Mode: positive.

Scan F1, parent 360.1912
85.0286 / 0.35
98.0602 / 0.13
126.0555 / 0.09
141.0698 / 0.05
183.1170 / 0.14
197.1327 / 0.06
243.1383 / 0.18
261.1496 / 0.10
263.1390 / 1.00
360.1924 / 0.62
Tentatively Pro-Pro-Phe, O=C(O)C(Cc1ccccc1)NC(=O)C1CCCN1C(=O)C1CCCN1 or a related isomer (C19H25N3O4, [M+H]+). Class: Polypeptides. Eluted at 160 s.
Possible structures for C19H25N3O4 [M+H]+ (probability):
  Pro-Pro-Phe, O=C(O)C(Cc1ccccc1)NC(=O)C1CCCN1C(=O)C1CCCN1 0.70
  none of these 0.30
Peaks:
  360.1924 = precursor
  263.1390 = C14H19N2O3+ (C5H7NO lost)
  261.1496 = C16H21O3+ (C3H5N3O lost)
  243.1383 = C16H19O2+
  197.1327 = C15H17+
  183.1170 = C14H15+
  141.0698 = C11H9+
  126.0555 = C6H8NO2+
  98.0602 = C5H8NO+
  85.0286 = C4H5O2+

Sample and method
Listed for the study as a whole: Pseudomonas, Bacillus
MS platform: Q Exactive
Study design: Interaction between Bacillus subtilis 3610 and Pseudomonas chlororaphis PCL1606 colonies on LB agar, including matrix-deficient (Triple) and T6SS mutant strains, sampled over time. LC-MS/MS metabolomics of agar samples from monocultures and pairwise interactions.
Run details: time: 48 h; genotype: wild type; medium: LB agar
Study: Pseud Bac timecourse 2
